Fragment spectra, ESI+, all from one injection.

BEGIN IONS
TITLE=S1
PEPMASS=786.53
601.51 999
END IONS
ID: Ion formula probably C42H77NO10P+. This scan alone may not settle the call. Estimated probability 0.74. It comes off at 4965 s. CE 35.

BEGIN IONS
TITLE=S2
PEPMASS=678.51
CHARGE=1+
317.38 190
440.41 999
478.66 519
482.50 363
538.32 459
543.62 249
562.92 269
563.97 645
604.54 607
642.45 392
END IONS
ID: Ion formula probably C36H73NO8P+. It comes off at 5109 s. CE 35.

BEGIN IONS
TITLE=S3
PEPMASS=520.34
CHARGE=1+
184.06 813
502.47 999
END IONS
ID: Ion formula probably C26H51NO7P+. This scan alone may not settle the call. It comes off at 5235 s. CE 35.

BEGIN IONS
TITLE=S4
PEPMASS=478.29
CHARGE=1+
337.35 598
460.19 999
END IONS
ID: Ion formula probably C23H45NO7P+. This scan alone may not settle the call. It comes off at 4919 s. CE 35.

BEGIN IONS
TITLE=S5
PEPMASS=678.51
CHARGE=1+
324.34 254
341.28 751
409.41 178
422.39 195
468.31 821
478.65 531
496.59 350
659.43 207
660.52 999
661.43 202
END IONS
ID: Ion formula probably C36H73NO8P+. It comes off at 5205 s. CE 35.

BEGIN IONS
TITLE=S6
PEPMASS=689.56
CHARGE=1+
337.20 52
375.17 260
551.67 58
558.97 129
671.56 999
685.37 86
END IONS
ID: Reads as inorganic or metal-containing ion. Estimated probability 0.65. It comes off at 4687 s. CE 35.

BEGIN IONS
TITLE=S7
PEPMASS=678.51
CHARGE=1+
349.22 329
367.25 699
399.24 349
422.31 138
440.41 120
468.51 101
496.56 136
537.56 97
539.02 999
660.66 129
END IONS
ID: Ion formula probably C36H73NO8P+. Estimated probability 0.66. It comes off at 4795 s. CE 35.

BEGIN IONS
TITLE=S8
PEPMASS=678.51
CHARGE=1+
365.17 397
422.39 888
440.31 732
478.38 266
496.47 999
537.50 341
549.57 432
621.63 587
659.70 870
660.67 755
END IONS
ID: A weak lead: PE 31:0, C36H72NO8P, [M+H]+. It comes off at 5010 s. CE 35.

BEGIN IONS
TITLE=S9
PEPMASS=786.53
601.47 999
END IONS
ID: Ion formula probably C42H77NO10P+. This scan alone may not settle the call. It comes off at 5095 s. CE 35.

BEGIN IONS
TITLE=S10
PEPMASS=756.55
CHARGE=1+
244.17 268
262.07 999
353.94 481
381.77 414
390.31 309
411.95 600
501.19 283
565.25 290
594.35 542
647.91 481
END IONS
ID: A weak lead: PC 34:3, C42H78NO8P, [M+H]+. It comes off at 4974 s. CE 35.

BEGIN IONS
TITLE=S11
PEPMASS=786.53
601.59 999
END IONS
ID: Ion formula probably C42H77NO10P+. This scan alone may not settle the call. Estimated probability 0.83. It comes off at 5069 s. CE 35.

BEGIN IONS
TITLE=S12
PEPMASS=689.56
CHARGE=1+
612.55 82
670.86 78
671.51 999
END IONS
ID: Reads as inorganic or metal-containing ion. Estimated probability 0.65. It comes off at 4838 s. CE 35.

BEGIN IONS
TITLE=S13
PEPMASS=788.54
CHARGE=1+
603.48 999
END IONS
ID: Ion formula probably C42H79NO10P+. This scan alone may not settle the call. Estimated probability 0.80. It comes off at 5015 s. CE 35.

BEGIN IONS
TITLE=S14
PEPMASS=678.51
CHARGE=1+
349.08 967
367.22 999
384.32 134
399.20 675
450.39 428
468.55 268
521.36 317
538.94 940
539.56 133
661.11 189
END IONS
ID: Ion formula probably C36H73NO8P+. It comes off at 4718 s. CE 35.

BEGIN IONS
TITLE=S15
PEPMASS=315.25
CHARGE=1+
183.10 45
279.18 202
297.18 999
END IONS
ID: Ion formula probably C18H35O4+. This ion alone may not settle the call. It comes off at 4740 s. CE 35.

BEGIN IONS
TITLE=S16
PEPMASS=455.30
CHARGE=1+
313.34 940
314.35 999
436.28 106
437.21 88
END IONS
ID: Ion formula probably C21H45NO7P+. The selected precursor is its M+1 isotope peak. It comes off at 4997 s. CE 35.

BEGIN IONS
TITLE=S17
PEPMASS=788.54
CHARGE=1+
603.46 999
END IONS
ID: Ion formula probably C42H79NO10P+. This scan alone may not settle the call. Estimated probability 0.79. It comes off at 4684 s. CE 35.

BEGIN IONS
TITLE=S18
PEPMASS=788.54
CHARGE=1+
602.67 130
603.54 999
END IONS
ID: C42H79NO10P+; most likely C42H78NO10P as [M+H]+. No structure assigned. Estimated probability 0.72. It comes off at 4865 s. CE 35.

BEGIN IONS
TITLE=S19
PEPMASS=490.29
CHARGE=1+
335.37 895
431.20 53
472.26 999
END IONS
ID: A weak lead: LPC 14:0, C22H46NO7P, [M+Na]+. This ion alone may not settle the call. Estimated probability 0.52. It comes off at 4669 s. CE 35.

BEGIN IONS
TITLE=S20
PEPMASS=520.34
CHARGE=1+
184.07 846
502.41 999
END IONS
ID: Ion formula probably C26H51NO7P+. It comes off at 5207 s. CE 35.

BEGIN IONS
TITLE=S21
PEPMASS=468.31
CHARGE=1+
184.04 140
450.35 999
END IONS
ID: Ion formula probably C22H47NO7P+. It comes off at 4768 s. CE 35.

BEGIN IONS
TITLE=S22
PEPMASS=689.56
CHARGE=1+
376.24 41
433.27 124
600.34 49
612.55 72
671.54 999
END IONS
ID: Reads as inorganic or metal-containing ion. Estimated probability 0.65. It comes off at 4811 s. CE 35.

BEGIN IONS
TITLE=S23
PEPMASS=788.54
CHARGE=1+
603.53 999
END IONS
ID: Ion formula probably C42H79NO10P+. Likely class: Glycerophospholipids. Estimated probability 0.76. It comes off at 4757 s. CE 35.

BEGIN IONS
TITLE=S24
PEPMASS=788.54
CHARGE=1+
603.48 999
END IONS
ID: Ion formula probably C42H79NO10P+. This scan alone may not settle the call. It comes off at 5043 s. CE 35.

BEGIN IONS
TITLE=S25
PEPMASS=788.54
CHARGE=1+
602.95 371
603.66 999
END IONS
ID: Ion formula probably C42H79NO10P+. This scan alone may not settle the call. It comes off at 4968 s. CE 35.

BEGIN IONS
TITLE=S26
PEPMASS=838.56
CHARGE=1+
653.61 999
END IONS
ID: Ion formula probably C46H81NO10P+. This scan alone may not settle the call. It comes off at 5087 s. CE 35.

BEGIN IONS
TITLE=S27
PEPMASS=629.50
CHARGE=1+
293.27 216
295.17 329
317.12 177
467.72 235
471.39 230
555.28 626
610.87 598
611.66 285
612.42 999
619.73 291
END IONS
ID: Ion formula probably C36H69O8+. This ion alone may not settle the call. It comes off at 4680 s. CE 35.

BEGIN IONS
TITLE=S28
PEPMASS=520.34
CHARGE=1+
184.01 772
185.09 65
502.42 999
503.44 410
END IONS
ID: Ion formula probably C26H51NO7P+. This scan alone may not settle the call. It comes off at 5119 s. CE 35.

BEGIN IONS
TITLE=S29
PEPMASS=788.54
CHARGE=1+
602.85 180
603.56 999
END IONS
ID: Ion formula probably C42H79NO10P+. This scan alone may not settle the call. Estimated probability 0.69. It comes off at 4914 s. CE 35.

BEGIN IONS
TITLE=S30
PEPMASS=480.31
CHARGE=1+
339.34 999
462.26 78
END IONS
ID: Ion formula probably C23H47NO7P+. This scan alone may not settle the call. The spectrum may be mixed. It comes off at 5162 s. CE 35.

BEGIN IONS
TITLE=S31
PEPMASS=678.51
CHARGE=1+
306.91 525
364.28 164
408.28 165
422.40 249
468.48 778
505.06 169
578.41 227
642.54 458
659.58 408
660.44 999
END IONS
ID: Ion formula probably C36H73NO8P+. This scan alone may not settle the call. It comes off at 4668 s. CE 35.

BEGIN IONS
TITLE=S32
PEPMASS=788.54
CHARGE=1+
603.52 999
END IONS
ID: Ion formula probably C42H79NO10P+. This scan alone may not settle the call. Estimated probability 0.79. It comes off at 4777 s. CE 35.

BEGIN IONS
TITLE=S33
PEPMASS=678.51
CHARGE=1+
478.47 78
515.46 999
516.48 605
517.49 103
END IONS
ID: Ion formula probably C36H73NO8P+. Estimated probability 0.71. It comes off at 4861 s. CE 35.

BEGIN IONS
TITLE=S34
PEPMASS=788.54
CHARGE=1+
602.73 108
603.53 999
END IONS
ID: Ion formula probably C42H79NO10P+. Estimated probability 0.65. It comes off at 5191 s. CE 35.

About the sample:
Listed for the study as a whole: food metagenome, blank sample
Acquired on: LTQ-FT (Thermo Fisher Scientific)
This injection: food: Bread; organism: food metagenome
Project: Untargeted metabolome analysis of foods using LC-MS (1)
